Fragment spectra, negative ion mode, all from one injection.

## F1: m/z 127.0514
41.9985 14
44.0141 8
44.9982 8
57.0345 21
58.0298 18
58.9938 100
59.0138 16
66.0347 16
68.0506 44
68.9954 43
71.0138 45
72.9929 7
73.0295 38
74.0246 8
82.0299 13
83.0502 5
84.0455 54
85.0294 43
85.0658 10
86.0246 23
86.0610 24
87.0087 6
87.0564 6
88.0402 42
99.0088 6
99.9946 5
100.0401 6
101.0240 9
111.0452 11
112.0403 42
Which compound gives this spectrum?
Ion formula C5H7N2O2-; adduct and structure open. A better scan would help confirm this. Confidence 0.92. Eluted at 335 s. CE 30.
Peak formulas, by exact mass: 100.0401 C4H6NO2- (HCN lost); 88.0402 C3H6NO2- (C2HN lost); 86.0246 C3H4NO2- (C2H3N lost); 85.0294 C4H5O2- (CH2N2 lost); 84.0455 C4H6NO- (HNCO lost); 82.0299 C4H4NO- (CH3NO lost); 74.0246 C2H4NO2- (C3H3N lost); 73.0295 C3H5O2- (C2H2N2 lost); 71.0138 C3H3O2- (C2H4N2 lost); 68.0506 C4H6N- (CHNO2 lost); 66.0347 C4H4N- (CH3NO2 lost); 59.0138 C2H3O2- (C3H4N2 lost); 58.0298 C2H4NO- (C3H3NO lost); 57.0345 C3H5O- (C2H2N2O lost); 44.9982 CHO2- (C4H6N2 lost); 44.0141 CH2NO- (C4H5NO lost); 41.9985 CNO- (C4H7NO lost)

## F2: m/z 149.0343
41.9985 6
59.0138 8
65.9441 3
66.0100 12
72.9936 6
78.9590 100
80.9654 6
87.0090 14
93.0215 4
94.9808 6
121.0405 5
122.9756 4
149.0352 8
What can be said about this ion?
Low-mass fragments fit 87.0090 C3H3O3-, 72.9936 C2HO3-, 59.0138 C2H3O2-. No confident formula. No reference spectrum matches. The spectrum may be mixed. Eluted at 345 s. CE 30.

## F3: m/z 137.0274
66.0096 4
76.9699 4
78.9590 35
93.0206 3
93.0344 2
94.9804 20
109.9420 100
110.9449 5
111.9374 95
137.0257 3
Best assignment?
Likely inorganic or metal-containing ion. Confidence 0.80. The spectrum may be mixed. Eluted at 351 s. CE 30.

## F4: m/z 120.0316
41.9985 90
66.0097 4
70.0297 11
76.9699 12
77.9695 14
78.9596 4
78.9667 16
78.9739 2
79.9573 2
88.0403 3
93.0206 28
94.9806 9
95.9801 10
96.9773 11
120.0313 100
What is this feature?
Ion formula C4H2N5-; adduct and structure open. Eluted at 344 s. CE 30.

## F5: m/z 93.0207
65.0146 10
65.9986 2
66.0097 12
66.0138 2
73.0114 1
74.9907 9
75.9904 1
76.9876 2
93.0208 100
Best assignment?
Likely formula C3H2N4 ([M-H]-, ion C3HN4-). Eluted at 339 s. CE 30.

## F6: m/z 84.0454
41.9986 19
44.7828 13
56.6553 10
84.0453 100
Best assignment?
Ion formula C4H6NO-; adduct and structure open. Another ion of the same compound would help confirm this. Eluted at 335 s. CE 30.

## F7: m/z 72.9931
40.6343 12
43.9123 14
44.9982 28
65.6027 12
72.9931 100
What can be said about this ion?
Ion formula C2HO3-; adduct and structure open. Another ion of the same compound would help confirm this. The spectrum may be mixed. Eluted at 344 s. CE 30.

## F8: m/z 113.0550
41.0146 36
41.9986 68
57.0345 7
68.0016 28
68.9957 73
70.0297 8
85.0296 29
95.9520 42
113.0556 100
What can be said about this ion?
Ion formula C4H6N3O-; adduct and structure open. The selected precursor is its M+1 isotope peak. The spectrum may be mixed. Eluted at 351 s. CE 30.

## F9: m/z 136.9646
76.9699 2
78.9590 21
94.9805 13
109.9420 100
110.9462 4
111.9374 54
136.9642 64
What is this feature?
Likely inorganic or metal-containing ion. Confidence 0.80. Eluted at 349 s. CE 30.

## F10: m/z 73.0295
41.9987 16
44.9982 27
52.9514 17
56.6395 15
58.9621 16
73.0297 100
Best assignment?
Ion formula C3H5O2-; adduct and structure open. Eluted at 335 s. CE 30.

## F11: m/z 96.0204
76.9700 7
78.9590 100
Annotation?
Likely inorganic or metal-containing ion. A better scan would help confirm this. Confidence 0.78. The spectrum may be mixed. Eluted at 336 s. CE 30.

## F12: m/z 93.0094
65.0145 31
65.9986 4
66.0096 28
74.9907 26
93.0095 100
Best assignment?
Likely formula C4H2N2O ([M-H]-, ion C4HN2O-). The spectrum may be mixed. Eluted at 341 s. CE 30.

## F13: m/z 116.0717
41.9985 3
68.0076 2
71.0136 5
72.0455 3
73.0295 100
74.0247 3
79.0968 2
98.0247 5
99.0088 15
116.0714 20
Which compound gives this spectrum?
Likely formula C5H11NO2 ([M-H]-, ion C5H10NO2-). A better scan would help confirm this. Confidence 0.89. The spectrum may be mixed. Eluted at 332 s. CE 30.
Peak formulas, by exact mass: 116.0714 C5H10NO2- precursor; 73.0295 C3H5O2- (C2H5N lost); 71.0136 C3H3O2- (C2H7N lost)

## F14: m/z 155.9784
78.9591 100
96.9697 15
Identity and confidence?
Likely 2-Phosphoglycolic Acid, O=C(O)COP(=O)(O)O (C2H5O6P, [M-H]-). Class: Organic phosphoric acids and derivatives. The selected precursor is its M+1 isotope peak. Confidence 0.76. Eluted at 334 s. CE 30.

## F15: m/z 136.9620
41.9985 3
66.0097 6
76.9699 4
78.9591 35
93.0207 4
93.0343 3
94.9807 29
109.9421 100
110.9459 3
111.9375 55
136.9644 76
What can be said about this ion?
Likely inorganic or metal-containing ion. Confidence 0.65. The spectrum may be mixed. Eluted at 344 s. CE 30.

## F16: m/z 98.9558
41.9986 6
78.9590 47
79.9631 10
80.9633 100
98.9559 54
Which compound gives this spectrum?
Likely inorganic or metal-containing ion. Confidence 0.80. The spectrum may be mixed. Eluted at 339 s. CE 30.

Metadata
Mass spectrometer: Thermo Orbitrap Exploris 120
Preparation in this study: Cells scraped in cold 80% methanol, sonicated, dried under nitrogen, reconstituted; HILIC (BEH Amide) negative-mode Orbitrap Exploris 120, m/z 70-1050, MS2 HCD; pooled QC injected every 10 runs.
Study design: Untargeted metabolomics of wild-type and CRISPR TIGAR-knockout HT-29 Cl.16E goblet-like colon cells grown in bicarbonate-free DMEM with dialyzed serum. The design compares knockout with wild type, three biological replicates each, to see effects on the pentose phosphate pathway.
Run details: run type: pooled QC; chromatography: HILIC; ACQUITY UPLC BEH Amide (150 x 2.1 mm, 1.7 μm); material: Tumor cells
Data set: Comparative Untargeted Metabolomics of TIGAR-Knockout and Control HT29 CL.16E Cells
